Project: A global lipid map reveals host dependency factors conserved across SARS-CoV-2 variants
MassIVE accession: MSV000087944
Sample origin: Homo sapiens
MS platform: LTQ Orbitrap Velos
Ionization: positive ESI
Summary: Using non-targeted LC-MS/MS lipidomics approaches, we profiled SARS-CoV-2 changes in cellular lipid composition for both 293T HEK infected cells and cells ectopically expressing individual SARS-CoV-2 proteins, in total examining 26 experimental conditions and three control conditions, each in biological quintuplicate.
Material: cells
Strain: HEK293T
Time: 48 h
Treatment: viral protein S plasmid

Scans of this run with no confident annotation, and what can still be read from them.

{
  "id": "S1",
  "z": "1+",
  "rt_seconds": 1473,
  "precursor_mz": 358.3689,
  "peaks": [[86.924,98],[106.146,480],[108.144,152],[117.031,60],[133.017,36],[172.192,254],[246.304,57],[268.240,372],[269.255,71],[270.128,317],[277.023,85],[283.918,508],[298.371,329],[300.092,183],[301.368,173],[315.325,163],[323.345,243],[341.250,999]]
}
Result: Tentative composition C22H48NO2+.

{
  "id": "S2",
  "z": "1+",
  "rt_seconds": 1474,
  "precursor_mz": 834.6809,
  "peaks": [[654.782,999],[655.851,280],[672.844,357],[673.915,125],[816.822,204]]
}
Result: Tentative composition C48H93NNaO8+. Another ion of the same compound would help confirm this.

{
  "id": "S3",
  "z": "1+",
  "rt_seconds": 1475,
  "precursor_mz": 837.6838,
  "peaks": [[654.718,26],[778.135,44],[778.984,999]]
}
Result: The ion is C47H95N2NaO6P+. This scan alone may not settle the call.

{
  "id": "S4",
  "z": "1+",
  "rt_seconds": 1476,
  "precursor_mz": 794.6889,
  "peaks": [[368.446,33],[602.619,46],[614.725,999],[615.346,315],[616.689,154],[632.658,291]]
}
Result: The ion is C48H92NO7+. This scan alone may not settle the call. Some main peaks are unassigned, so the spectrum may be mixed.

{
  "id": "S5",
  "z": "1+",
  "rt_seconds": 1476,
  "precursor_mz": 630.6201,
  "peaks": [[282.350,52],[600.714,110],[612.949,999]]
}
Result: The ion is C42H80NO2+. This scan alone may not settle the call. Some main peaks are unassigned, so the spectrum may be mixed.

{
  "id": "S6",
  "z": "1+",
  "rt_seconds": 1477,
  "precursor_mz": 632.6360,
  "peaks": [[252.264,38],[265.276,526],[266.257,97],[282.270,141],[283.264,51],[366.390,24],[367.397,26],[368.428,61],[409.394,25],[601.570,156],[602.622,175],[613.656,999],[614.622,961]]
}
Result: The ion is C42H82NO2+. This scan alone may not settle the call.

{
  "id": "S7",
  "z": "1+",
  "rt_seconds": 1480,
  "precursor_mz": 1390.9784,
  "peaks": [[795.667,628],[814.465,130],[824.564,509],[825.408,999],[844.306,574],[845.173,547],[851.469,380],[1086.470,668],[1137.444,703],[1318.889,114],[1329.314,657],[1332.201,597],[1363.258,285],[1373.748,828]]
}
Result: Tentative composition C75H142NO17P2+. This scan alone may not settle the call.

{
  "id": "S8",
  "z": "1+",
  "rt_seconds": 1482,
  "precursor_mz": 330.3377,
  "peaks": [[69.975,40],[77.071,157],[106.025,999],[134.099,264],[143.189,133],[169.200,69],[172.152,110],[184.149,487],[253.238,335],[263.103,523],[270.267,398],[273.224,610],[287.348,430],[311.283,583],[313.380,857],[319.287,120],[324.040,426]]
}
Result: Tentative composition C20H44NO2+. Some main peaks are unassigned, so the spectrum may be mixed.
